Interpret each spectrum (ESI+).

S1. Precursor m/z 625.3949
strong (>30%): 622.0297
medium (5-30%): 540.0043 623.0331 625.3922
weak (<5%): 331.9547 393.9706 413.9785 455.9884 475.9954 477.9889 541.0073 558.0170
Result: Best ion formula, uncertain: C34H57O10+. This spectrum alone may not be enough to confirm it. Some main peaks are unassigned, so the spectrum may be mixed. RT 6.7 min.

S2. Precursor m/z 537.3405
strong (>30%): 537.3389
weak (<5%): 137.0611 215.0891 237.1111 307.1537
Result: [M+Na]+ of C28H50O8; best candidate, uncertain: Butyryl trihexyl citrate, CCCCCCOC(=O)CC(CC(=O)OCCCCCC)(OC(=O)CCC)C(=O)OCCCCCC. Confidence 0.58. RT 6.7 min.
Assigned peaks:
- 537.3389 C28H50NaO8+ (precursor)
- 307.1537 C15H24NaO5+
- 215.0891 C8H16NaO5+
Possible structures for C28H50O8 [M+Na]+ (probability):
- Butyryl trihexyl citrate, CCCCCCOC(=O)CC(CC(=O)OCCCCCC)(OC(=O)CCC)C(=O)OCCCCCC (58%)
- none of these (42%)

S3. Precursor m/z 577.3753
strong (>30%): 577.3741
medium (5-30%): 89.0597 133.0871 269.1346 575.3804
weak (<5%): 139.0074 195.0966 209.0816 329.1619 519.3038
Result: Best ion formula, uncertain: C33H53O8+. Confidence 0.65. RT 7.0 min.
Assigned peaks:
- 577.3741 C33H53O8+ (precursor)
- 329.1619 C16H25O7+
- 209.0816 C11H13O4+

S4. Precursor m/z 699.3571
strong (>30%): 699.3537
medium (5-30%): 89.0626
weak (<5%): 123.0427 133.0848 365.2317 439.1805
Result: Best ion formula, uncertain: C33H56NaO14+. RT 7.7 min.

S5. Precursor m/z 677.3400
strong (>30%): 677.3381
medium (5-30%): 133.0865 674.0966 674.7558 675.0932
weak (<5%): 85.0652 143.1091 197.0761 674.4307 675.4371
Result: Fragments with one fitting formula: 133.0865 C6H13O3+, 85.0652 C5H9O+. Possible markers: 133.0865 (polyethylene glycol unit). RT 7.7 min.

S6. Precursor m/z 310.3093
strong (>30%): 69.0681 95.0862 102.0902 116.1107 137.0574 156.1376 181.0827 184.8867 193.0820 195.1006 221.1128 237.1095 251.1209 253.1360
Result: Best ion formula, uncertain: C20H40NO+. This scan alone may not settle the call. Some main peaks are unassigned, so the spectrum may be mixed. RT 9.2 min.

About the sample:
Species: Ceratotherium simum simum
Acquired on: maXis
Preparation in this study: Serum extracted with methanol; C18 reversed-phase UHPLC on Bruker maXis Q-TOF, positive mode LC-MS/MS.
Treatment: undigested
Material: serum
Extract: methanol
Project: SD Zoo - Rhino serum - 2020
Repository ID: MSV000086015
